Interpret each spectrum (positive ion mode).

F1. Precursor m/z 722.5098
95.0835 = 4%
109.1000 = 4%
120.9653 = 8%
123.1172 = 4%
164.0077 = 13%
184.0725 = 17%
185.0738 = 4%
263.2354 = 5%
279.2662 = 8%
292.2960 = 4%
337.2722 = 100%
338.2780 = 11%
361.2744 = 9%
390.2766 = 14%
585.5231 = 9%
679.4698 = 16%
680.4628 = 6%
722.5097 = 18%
C39H74NNaO7P+; most likely C39H74NO7P as [M+Na]+. No structure assigned. Class: Glycerophospholipids. Confidence 0.79. Retention 10.3 min.
Annotated peaks: m/z 722.5097 precursor; m/z 680.4628 C36H68NNaO7P+ (loss of C3H6); m/z 679.4698 C37H69NaO7P+ (loss of C2H5N); m/z 585.5231 C37H70NaO3+; m/z 123.1172 C9H15+

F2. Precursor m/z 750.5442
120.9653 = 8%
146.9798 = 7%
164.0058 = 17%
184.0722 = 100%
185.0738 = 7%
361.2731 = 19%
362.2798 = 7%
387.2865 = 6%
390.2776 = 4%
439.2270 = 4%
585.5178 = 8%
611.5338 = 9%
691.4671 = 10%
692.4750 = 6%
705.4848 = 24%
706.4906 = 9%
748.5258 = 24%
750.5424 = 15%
Tentative composition C41H78NNaO7P+. Another ion of the same compound would help confirm this. Confidence 0.67. Retention 10.6 min.
Annotated peaks: m/z 750.5424 precursor; m/z 705.4848 C39H71NaO7P+ (loss of C2H7N); m/z 691.4671 C38H69NaO7P+ (loss of C3H9N); m/z 611.5338 C39H72NaO3+; m/z 361.2731 C23H37O3+; m/z 164.0058 C2H8NNaO4P+; m/z 146.9798 C2H5NaO4P+

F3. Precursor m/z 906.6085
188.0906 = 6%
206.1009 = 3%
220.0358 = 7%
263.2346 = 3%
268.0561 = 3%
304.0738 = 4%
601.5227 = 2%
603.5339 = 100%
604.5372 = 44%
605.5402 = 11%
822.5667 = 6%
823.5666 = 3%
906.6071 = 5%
Tentatively CCCCCC=CCC=CCCCCCCCC(=O)OC(COC(=O)CCCCCCCCCCCCCCCCC)COP(=O)(O)OCCNCC1(O)OCC(O)C(O)C1O or a related isomer (C47H88NO13P, [M+H]+). Class: Glycerophospholipids. Confidence 0.52. Retention 9.5 min.
Possible structures for C47H88NO13P [M+H]+ (probability): CCCCCC=CCC=CCCCCCCCC(=O)OC(COC(=O)CCCCCCCCCCCCCCCCC)COP(=O)(O)OCCNCC1(O)OCC(O)C(O)C1O: 29%; other: 71%
Annotated peaks: m/z 906.6071 precursor; m/z 603.5339 C39H71O4+; m/z 188.0906 C8H14NO4+

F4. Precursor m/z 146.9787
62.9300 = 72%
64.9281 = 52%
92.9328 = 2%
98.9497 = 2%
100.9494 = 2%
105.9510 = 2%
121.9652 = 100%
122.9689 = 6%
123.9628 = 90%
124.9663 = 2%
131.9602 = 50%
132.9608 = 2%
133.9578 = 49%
Likely inorganic or metal-containing ion. Confidence 0.80. Retention 11.2 min.

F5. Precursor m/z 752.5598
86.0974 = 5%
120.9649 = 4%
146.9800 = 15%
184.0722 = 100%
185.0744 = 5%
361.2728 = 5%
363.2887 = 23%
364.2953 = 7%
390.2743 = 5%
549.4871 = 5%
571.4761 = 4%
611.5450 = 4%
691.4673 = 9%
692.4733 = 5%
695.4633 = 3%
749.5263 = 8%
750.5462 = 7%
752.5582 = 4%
C43H79NO7P+; most likely C43H78NO7P as [M+H]+. No structure assigned. Class: Glycerophospholipids. Confidence 0.76. Retention 10.8 min.
Annotated peaks: m/z 752.5582 precursor; m/z 611.5450 C38H76O3P+; m/z 549.4871 C35H65O4+; m/z 363.2887 C23H39O3+; m/z 361.2728 C23H37O3+; m/z 86.0974 C5H12N+

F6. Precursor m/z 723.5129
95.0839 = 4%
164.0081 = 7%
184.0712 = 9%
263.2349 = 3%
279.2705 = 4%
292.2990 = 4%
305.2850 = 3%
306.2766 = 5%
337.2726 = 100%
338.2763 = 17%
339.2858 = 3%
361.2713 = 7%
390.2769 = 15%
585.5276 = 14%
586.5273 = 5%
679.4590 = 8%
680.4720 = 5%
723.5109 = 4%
Tentatively the lipid PE O-34:3 (C39H74NO7P, [M+Na]+). The selected precursor is its M+1 isotope peak. Confidence 0.68. Retention 10.3 min.

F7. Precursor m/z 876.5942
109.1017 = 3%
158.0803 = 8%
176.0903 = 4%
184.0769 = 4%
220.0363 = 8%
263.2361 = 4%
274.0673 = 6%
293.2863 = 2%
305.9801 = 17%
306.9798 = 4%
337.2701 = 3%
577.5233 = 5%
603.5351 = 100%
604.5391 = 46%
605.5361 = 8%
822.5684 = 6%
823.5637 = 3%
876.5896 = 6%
Tentative composition C46H87NO12P+. Confidence 0.59. Retention 9.7 min.
Annotated peaks: m/z 876.5896 precursor; m/z 603.5351 C39H71O4+; m/z 577.5233 C34H74O4P+; m/z 263.2361 C18H31O+; m/z 176.0903 C7H14NO4+; m/z 158.0803 C7H12NO3+

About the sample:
Source given for the study: food metagenome
MS platform: maXis
Study design: A reference collection of about 3500 food and beverage samples from the Global FoodOmics Project, analysed by untargeted LC-MS/MS to support a food-specific spectral search tool. The runs are not arranged as a controlled experiment with comparison groups.
Extract: ethanol
Material: food and beverage
Method: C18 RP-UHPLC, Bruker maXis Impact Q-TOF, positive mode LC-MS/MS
Data set: Global Foodomics dataset 3500
